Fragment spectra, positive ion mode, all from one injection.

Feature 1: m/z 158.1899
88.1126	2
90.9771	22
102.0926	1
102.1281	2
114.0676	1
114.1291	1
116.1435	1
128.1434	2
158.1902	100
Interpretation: Small ions: 128.1434 C8H18N+, 116.1435 C7H18N+, 102.1281 C6H16N+, 88.1126 C5H14N+. RT 437 s.

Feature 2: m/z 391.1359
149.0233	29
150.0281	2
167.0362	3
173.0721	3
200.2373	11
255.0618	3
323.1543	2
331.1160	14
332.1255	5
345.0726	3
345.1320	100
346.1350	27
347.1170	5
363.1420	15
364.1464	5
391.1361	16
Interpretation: Precursor loses CO to 363.1420, CH2O2 to 345.1320, C2H4O2 to 331.1160. RT 437 s.

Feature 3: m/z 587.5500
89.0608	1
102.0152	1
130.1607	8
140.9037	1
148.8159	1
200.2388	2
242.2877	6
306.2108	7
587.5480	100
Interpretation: Reads as inorganic or metal-containing ion. This scan alone may not settle the call. RT 438 s.

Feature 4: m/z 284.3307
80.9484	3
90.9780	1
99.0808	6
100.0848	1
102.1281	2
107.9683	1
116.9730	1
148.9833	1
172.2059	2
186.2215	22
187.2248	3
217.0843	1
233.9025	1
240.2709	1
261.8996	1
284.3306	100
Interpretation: Ion formula probably C19H42N+. This spectrum alone may not be enough to confirm it. RT 441 s.
Assigned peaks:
  284.3306 C19H42N+ precursor
  186.2215 C12H28N+ (C7H14 lost)
  172.2059 C11H26N+
  102.1281 C6H16N+

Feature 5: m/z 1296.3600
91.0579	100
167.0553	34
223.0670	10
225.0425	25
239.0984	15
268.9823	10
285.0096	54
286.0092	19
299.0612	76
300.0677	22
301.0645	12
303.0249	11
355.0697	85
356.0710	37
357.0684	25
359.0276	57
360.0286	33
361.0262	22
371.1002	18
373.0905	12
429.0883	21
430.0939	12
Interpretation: Reads as siloxane background ion. RT 442 s.

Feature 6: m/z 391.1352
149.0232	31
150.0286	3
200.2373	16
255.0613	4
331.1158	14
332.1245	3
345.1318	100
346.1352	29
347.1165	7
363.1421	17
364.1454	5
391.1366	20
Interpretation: Precursor loses CO to 363.1421, C2H4O2 to 331.1158. RT 444 s.

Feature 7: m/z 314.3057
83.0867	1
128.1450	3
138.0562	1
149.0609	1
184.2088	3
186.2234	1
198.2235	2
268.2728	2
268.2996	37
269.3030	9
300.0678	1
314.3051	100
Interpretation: Ion formula probably C19H40NO2+. This spectrum alone may not be enough to confirm it. RT 447 s.
Assigned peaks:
  314.3051 C19H40NO2+ precursor
  268.2996 C18H38N+ (CH2O2 lost)
Structure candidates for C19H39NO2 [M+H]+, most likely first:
  CCCCCCCCCCCCCNC(C(=O)O)C(C)CC 0.08
  CCCCCCCCCCCCNC(CCCCC)C(=O)O (in silico) 0.03
  none of these 0.89

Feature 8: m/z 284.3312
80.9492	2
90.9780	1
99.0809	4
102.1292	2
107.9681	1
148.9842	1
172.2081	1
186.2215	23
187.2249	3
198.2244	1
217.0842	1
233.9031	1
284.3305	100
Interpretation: Ion formula probably C19H42N+. This spectrum alone may not be enough to confirm it. RT 447 s.
Assigned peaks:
  284.3305 C19H42N+ precursor
  186.2215 C12H28N+ (C7H14 lost)

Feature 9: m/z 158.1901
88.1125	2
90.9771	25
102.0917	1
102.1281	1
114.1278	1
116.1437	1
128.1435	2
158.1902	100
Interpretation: Ion formula probably C10H24N+. This spectrum alone may not be enough to confirm it. RT 448 s.

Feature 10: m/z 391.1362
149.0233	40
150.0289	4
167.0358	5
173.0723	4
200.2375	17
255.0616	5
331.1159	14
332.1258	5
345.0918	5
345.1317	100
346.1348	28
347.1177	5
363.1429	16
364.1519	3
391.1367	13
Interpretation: Precursor loses CO to 363.1429, CH2O2 to 345.1317, C2H4O2 to 331.1159. RT 452 s.

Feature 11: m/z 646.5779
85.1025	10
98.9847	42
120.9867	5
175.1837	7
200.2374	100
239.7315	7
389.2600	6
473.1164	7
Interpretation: Reads as inorganic or metal-containing ion. This scan alone may not settle the call. RT 452 s.

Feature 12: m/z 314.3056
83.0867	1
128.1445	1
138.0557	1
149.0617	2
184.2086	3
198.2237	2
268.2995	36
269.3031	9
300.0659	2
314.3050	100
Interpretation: Ion formula probably C19H40NO2+. This spectrum alone may not be enough to confirm it. RT 452 s.
Assigned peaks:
  314.3050 C19H40NO2+ precursor
  268.2995 C18H38N+ (CH2O2 lost)
Structure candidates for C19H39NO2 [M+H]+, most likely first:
  CCCCCCCCCCCCCNC(C(=O)O)C(C)CC 0.08
  CCCCCCCCCCCCNC(CCCCC)C(=O)O (in silico) 0.03
  none of these 0.89

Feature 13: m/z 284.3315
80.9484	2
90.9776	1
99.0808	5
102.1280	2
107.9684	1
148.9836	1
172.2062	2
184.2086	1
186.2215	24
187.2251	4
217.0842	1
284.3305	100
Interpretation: Ion formula probably C19H42N+. This spectrum alone may not be enough to confirm it. RT 453 s.
Assigned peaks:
  284.3305 C19H42N+ precursor
  186.2215 C12H28N+ (C7H14 lost)
  172.2062 C11H26N+
  102.1280 C6H16N+

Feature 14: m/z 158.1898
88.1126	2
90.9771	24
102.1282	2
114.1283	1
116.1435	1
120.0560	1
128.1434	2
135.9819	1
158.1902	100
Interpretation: Ion formula probably C10H24N+. This scan alone may not settle the call. RT 453 s.

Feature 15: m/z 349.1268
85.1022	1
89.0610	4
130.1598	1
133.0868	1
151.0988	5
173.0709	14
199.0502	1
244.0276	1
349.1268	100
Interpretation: Small ions: 130.1598 C8H20N+. RT 456 s.

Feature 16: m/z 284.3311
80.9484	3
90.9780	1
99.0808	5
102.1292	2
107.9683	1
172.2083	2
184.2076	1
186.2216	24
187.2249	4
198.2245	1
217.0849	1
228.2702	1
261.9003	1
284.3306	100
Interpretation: Ion formula probably C19H42N+. This spectrum alone may not be enough to confirm it. RT 458 s.
Assigned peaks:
  284.3306 C19H42N+ precursor
  186.2216 C12H28N+ (C7H14 lost)

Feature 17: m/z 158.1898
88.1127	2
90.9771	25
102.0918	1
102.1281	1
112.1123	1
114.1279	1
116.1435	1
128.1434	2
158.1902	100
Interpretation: Ion formula probably C10H24N+. This scan alone may not settle the call. RT 459 s.

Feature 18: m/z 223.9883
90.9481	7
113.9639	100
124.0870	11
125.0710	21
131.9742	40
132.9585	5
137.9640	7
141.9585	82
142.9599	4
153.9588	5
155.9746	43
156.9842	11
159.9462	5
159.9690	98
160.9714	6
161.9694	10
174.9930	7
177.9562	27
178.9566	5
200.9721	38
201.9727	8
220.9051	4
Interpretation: Reads as inorganic or metal-containing ion. RT 470 s.

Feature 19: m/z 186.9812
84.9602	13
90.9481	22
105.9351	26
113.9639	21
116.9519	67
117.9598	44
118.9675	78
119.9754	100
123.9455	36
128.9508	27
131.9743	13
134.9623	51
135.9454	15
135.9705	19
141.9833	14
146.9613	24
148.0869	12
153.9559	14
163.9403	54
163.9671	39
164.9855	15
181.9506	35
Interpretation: Reads as inorganic or metal-containing ion. RT 471 s.

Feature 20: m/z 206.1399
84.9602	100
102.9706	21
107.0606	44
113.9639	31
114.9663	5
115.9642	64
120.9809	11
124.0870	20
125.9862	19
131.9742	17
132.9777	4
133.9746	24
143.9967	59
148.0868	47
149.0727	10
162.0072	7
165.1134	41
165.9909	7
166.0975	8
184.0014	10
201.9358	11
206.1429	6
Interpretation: The ion is C10H16N5+. Another ion of the same compound would help confirm this. Much of the strong signal is not assigned to this ion. RT 472 s.

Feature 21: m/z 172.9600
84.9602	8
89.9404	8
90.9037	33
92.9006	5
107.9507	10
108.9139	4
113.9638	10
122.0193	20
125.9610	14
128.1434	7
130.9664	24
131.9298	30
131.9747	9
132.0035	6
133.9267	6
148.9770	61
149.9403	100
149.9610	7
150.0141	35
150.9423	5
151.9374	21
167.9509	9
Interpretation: Reads as inorganic or metal-containing ion. RT 472 s.

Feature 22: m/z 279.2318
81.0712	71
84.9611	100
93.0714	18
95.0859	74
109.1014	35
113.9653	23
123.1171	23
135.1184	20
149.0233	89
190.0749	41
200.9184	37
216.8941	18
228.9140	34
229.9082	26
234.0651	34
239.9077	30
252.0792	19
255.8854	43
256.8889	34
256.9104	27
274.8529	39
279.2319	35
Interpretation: Ion formula probably C18H31O2+. Much of the strong signal is not assigned to this ion. RT 472 s.

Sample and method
Organism listed for the study: Homo sapiens
MS platform: Q Exactive
Preparation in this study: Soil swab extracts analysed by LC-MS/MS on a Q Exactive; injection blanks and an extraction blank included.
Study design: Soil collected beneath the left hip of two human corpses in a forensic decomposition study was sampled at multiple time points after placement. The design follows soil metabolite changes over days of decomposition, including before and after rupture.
Sample: material: soil beneath corpse left hip; treatment: corpse decomposition; health: post rupture; time: 18 days since placement; setting: pine forest
Project: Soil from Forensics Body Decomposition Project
